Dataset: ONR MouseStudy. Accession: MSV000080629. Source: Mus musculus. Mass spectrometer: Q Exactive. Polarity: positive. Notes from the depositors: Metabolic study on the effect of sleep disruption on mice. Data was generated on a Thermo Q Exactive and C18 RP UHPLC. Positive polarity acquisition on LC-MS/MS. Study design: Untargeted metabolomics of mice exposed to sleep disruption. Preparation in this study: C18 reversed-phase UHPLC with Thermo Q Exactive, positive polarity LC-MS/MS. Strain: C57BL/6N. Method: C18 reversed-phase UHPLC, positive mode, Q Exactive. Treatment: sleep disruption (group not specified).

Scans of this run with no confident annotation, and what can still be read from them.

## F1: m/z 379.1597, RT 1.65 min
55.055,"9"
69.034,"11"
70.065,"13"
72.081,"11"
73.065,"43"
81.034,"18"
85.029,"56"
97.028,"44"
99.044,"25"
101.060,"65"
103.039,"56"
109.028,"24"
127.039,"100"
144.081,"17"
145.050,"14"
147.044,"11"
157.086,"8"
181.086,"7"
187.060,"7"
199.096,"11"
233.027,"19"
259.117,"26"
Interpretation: Precursor loses C6H12O6 to 199.096. Small ions: 144.081 C10H10N+, 103.039 C4H7O3+, 85.029 C4H5O2+, 73.065 C4H9O+, 72.081 C4H10N+, 70.065 C4H8N+, 69.034 C4H5O+, 55.055 C4H7+.

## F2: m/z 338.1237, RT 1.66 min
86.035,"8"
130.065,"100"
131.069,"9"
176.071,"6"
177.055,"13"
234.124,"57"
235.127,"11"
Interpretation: Ion C16H20NO7+, likely [M+H]+ of C16H19NO7; structure open. A better scan would help confirm this. Estimated probability 0.75.
Possible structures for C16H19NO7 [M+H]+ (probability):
  1-DL-(Indole-3-acetyl)-myo-inositol, O=C(Cc1c[nH]c2ccccc12)OC1C(O)C(O)C(O)C(O)C1O: 0.20
  Iaa-glucose, O=C(Cc1c[nH]c2ccccc12)OC1OC(CO)C(O)C(O)C1O: 0.08
  none of these: 0.72
Fragment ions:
  130.065: C9H8N+
  176.071: C10H10NO2+
  177.055: C10H9O3+
  234.124: C14H18O3+•

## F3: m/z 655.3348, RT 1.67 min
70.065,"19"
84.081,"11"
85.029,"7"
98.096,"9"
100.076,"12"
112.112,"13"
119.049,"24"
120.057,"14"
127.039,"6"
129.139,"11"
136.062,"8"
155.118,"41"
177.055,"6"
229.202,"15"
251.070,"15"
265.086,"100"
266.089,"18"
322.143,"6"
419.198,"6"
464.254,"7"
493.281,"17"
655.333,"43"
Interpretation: Ion C34H47N4O9+, likely [M+H]+ of C34H46N4O9; structure open. Estimated probability 0.86.
Fragment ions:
  70.065: C4H8N+
  84.081: C5H10N+
  85.029: C4H5O2+
  98.096: C6H12N+
  100.076: C5H10NO+
  112.112: C7H14N+
  119.049: C8H7O+
  120.057: C8H8O+•
  127.039: C6H7O3+
  129.139: C7H17N2+
  155.118: C8H15N2O+
  177.055: C10H9O3+
  229.202: C11H25N4O+
  251.070: C16H11O3+
  265.086: C17H13O3+
  322.143: C20H20NO3+
  419.198: C25H27N2O4+
  464.254: C27H34N3O4+
  493.281: C28H37N4O4+
  655.333: C34H47N4O9+ (precursor)

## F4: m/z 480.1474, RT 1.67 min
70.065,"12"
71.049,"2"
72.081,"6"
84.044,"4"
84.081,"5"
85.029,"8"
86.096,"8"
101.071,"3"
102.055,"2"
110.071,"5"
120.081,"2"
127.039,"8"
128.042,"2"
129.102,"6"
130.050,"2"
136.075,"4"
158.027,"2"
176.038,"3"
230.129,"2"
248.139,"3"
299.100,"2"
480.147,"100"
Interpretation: Small ions: 130.050 C5H8NO3+, 120.081 C8H10N+, 102.055 C4H8NO2+, 101.071 C4H9N2O+, 86.096 C5H12N+, 85.029 C4H5O2+, 84.081 C5H10N+, 84.044 C4H6NO+, 72.081 C4H10N+, 71.049 C4H7O+, 70.065 C4H8N+. Possible markers: 120.081 (phenylalanine immonium), 86.096 (leucine or isoleucine immonium), 84.081 (lysine or pipecolate immonium).

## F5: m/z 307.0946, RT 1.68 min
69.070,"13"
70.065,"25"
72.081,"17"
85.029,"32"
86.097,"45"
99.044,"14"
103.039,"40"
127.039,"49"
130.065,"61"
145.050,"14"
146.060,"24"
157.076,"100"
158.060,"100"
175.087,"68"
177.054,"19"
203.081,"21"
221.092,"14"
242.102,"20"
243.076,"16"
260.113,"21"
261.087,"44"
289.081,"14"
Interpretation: Ion C14H15N2O6+, likely [M+H]+ of C14H14N2O6; structure open. Estimated probability 0.72.
Fragment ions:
  69.070: C5H9+
  70.065: C4H8N+
  72.081: C4H10N+
  85.029: C4H5O2+
  99.044: C5H7O2+
  103.039: C4H7O3+
  127.039: C6H7O3+
  130.065: C9H8N+
  145.050: C6H9O4+
  146.060: C9H8NO+
  157.076: C10H9N2+
  158.060: C10H8NO+
  175.087: C10H11N2O+
  177.054: C10H9O3+
  203.081: C11H11N2O2+
  221.092: C11H13N2O3+ (C3H2O3 lost)
  243.076: C13H11N2O3+ (CH2O2 + H2O lost)
  261.087: C13H13N2O4+ (CH2O2 lost)
  289.081: C14H13N2O5+ (H2O lost)

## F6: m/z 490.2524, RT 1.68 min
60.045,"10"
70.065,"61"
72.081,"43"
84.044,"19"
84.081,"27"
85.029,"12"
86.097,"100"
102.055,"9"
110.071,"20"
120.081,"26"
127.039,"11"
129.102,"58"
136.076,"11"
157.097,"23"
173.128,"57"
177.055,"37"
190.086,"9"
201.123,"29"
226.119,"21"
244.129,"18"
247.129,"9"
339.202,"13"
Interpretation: Small ions: 120.081 C8H10N+, 102.055 C4H8NO2+, 86.097 C5H12N+, 85.029 C4H5O2+, 84.081 C5H10N+, 84.044 C4H6NO+, 72.081 C4H10N+, 70.065 C4H8N+, 60.045 C2H6NO+. Possible markers: 120.081 (phenylalanine immonium), 86.097 (leucine or isoleucine immonium), 84.081 (lysine or pipecolate immonium).

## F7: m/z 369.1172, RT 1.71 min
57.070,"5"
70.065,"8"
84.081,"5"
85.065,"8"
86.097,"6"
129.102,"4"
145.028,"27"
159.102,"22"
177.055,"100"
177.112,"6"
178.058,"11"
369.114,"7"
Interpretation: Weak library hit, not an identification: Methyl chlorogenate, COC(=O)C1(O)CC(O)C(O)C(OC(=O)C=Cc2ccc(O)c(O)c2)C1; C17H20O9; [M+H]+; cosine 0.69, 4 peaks. Small ions: 86.097 C5H12N+, 84.081 C5H10N+, 70.065 C4H8N+.

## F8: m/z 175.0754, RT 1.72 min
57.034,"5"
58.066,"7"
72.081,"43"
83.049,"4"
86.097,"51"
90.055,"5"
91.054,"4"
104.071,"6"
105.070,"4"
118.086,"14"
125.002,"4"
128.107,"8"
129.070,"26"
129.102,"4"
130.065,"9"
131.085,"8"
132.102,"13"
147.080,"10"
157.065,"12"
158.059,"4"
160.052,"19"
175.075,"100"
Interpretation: Precursor loses H2O to 157.065, CO to 147.080, CO2 to 131.085, CH2O2 to 129.070. Small ions: 131.085 C10H11+, 130.065 C9H8N+, 129.070 C10H9+, 105.070 C8H9+, 91.054 C7H7+, 86.097 C5H12N+, 72.081 C4H10N+, 58.066 C3H8N+, 57.034 C3H5O+. Possible markers: 130.065 (indole methylene), 86.097 (leucine or isoleucine immonium).

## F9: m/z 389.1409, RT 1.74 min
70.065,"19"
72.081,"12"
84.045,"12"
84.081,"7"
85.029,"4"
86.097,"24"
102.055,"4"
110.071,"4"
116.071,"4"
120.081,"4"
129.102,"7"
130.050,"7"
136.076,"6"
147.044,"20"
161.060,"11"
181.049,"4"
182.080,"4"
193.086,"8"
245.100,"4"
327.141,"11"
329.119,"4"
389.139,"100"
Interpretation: Precursor loses C2H4O2 to 329.119. Small ions: 130.050 C5H8NO3+, 120.081 C8H10N+, 116.071 C5H10NO2+, 102.055 C4H8NO2+, 86.097 C5H12N+, 85.029 C4H5O2+, 84.081 C5H10N+, 84.045 C4H6NO+, 72.081 C4H10N+, 70.065 C4H8N+. Possible markers: 120.081 (phenylalanine immonium), 86.097 (leucine or isoleucine immonium), 84.081 (lysine or pipecolate immonium).

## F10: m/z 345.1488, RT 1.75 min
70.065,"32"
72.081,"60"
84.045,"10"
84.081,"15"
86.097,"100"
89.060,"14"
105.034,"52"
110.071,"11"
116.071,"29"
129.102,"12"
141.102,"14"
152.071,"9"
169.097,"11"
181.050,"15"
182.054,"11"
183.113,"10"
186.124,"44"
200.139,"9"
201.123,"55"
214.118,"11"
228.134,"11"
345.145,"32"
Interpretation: Small ions: 116.071 C5H10NO2+, 89.060 C4H9O2+, 86.097 C5H12N+, 84.081 C5H10N+, 84.045 C4H6NO+, 72.081 C4H10N+, 70.065 C4H8N+. Possible markers: 86.097 (leucine or isoleucine immonium), 70.065 (proline immonium).

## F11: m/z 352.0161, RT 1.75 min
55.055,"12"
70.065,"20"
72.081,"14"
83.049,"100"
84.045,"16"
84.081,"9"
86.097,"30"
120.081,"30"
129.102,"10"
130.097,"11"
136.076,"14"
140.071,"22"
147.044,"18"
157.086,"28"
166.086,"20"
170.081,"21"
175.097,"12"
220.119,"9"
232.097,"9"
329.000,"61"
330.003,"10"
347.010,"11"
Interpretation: Small ions: 120.081 C8H10N+, 86.097 C5H12N+, 84.081 C5H10N+, 84.045 C4H6NO+, 72.081 C4H10N+, 70.065 C4H8N+, 55.055 C4H7+. Possible markers: 120.081 (phenylalanine immonium), 86.097 (leucine or isoleucine immonium), 84.045 (glutamate or glutamine fragment).

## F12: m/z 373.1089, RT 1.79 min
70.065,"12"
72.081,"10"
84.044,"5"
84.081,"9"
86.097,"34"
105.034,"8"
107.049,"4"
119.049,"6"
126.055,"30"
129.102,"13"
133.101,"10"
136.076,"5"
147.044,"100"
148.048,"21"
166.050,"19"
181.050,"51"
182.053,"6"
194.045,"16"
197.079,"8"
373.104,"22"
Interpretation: Tentative formulas, best first: C12H25N2O7S2+ (100% of fragment height). Small ions: 133.101 C10H13+, 86.097 C5H12N+, 84.081 C5H10N+, 84.044 C4H6NO+, 72.081 C4H10N+, 70.065 C4H8N+. Possible markers: 86.097 (leucine or isoleucine immonium).

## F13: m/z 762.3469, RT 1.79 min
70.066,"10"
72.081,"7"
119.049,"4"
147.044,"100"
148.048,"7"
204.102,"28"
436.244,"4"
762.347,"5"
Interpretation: Ion C37H52N3O14+, likely [M+H]+ of C37H51N3O14; structure open. Estimated probability 0.84.
Possible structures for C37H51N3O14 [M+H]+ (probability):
  O=C(C=Cc1ccc(OC2OC(CO)C(O)C(O)C2O)cc1)NCCCCNCCCNC(=O)C=Cc1ccc(OC2OC(CO)C(O)C(O)C2O)cc1 (in silico): 0.13
  none of these: 0.87
Fragment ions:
  70.066: C4H8N+
  72.081: C4H10N+
  119.049: C8H7O+
  147.044: C9H7O2+
  204.102: C12H14NO2+
  436.244: C22H34N3O6+
  762.347: C37H52N3O14+ (precursor)

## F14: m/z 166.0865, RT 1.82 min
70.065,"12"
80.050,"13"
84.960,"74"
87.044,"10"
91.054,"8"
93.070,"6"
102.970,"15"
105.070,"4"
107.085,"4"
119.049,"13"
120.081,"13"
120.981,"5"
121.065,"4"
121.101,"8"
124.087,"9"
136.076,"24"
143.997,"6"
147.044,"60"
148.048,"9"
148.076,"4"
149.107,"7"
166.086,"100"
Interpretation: Best ion formula, uncertain: C9H12NO2+.

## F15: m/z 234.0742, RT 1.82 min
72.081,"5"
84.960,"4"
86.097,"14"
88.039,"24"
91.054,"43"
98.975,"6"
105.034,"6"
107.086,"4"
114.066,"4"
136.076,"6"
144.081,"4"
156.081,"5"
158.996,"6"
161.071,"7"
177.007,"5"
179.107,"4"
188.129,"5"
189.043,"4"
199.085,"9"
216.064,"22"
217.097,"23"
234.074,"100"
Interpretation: Best ion formula, uncertain: C10H13NNaO4+. This spectrum alone may not be enough to confirm it. Estimated probability 0.58.
Fragment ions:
  72.081: C4H10N+
  88.039: C3H6NO2+
  91.054: C7H7+
  105.034: C7H5O+
  107.086: C8H11+
  136.076: C8H10NO+ (C2H3NaO3 lost)
  216.064: C10H11NNaO3+ (H2O lost)
  234.074: C10H13NNaO4+ (precursor)

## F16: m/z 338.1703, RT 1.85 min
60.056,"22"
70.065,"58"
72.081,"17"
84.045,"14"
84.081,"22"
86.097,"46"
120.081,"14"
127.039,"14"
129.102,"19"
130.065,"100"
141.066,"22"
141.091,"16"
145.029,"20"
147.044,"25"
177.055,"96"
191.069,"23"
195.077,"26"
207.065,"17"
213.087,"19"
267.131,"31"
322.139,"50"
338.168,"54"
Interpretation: Tentative formulas, best first: C16H24N3O5+ (95% of fragment height). Small ions: 130.065 C9H8N+, 127.039 C6H7O3+, 120.081 C8H10N+, 86.097 C5H12N+, 84.081 C5H10N+, 84.045 C4H6NO+, 72.081 C4H10N+, 70.065 C4H8N+. Possible markers: 130.065 (indole methylene), 86.097 (leucine or isoleucine immonium), 84.081 (lysine or pipecolate immonium).

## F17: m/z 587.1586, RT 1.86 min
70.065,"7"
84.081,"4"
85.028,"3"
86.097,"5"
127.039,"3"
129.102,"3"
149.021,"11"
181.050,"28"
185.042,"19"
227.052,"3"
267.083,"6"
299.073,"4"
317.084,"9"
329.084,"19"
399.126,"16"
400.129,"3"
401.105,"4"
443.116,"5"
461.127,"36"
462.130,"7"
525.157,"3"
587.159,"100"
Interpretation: Small ions: 127.039 C6H7O3+, 86.097 C5H12N+, 85.028 C4H5O2+, 84.081 C5H10N+, 70.065 C4H8N+. Possible markers: 70.065 (proline immonium).

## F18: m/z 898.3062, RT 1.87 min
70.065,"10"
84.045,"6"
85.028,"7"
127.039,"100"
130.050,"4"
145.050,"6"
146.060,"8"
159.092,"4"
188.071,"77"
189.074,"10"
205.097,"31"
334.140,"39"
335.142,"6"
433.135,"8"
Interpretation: Small ions: 85.028 C4H5O2+, 84.045 C4H6NO+, 70.065 C4H8N+.

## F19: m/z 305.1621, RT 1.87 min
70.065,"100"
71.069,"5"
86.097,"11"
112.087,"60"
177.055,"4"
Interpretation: Best ion formula, uncertain: C15H21N4O3+. Estimated probability 0.54.
Possible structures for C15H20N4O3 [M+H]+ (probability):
  COc1cc(C=CC(=O)NC2CCCN2C(=N)N)ccc1O (in silico): 0.13
  none of these: 0.87
Fragment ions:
  70.065: C4H8N+
  86.097: C5H12N+
  112.087: C5H10N3+
  177.055: C10H9O3+

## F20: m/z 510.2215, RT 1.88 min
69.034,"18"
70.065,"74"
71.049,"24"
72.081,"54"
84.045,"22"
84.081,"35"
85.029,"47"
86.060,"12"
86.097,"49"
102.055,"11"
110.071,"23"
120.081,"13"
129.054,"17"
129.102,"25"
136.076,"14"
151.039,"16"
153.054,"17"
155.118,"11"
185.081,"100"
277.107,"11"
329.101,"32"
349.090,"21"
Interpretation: Best ion formula, uncertain: C21H36NO13+. A better scan would help confirm this. Estimated probability 0.67.
Fragment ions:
  69.034: C4H5O+
  71.049: C4H7O+
  85.029: C4H5O2+
  129.054: C6H9O3+
  151.039: C8H7O3+
  153.054: C8H9O3+
  185.081: C9H13O4+
  277.107: C15H17O5+

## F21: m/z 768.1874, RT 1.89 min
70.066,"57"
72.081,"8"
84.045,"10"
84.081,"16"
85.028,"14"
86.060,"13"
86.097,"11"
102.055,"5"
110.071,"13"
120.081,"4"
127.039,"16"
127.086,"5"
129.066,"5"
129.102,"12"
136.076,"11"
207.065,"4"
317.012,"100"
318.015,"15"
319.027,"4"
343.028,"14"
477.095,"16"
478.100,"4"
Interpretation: Small ions: 129.102 C6H13N2O+, 86.097 C5H12N+, 86.060 C4H8NO+, 85.028 C4H5O2+, 84.081 C5H10N+, 84.045 C4H6NO+, 72.081 C4H10N+, 70.066 C4H8N+. Possible markers: 84.081 (lysine or pipecolate immonium), 70.066 (proline immonium).

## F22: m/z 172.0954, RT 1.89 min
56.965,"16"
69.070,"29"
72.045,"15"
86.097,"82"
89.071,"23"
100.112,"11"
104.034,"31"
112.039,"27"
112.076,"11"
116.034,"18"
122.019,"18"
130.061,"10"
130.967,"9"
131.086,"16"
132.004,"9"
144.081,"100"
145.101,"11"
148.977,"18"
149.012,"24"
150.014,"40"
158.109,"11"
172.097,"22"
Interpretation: Small ions: 116.034 C4H6NO3+, 112.039 C5H6NO2+, 104.034 C3H6NO3+, 100.112 C6H14N+, 86.097 C5H12N+, 72.045 C3H6NO+, 69.070 C5H9+. Possible markers: 86.097 (leucine or isoleucine immonium).
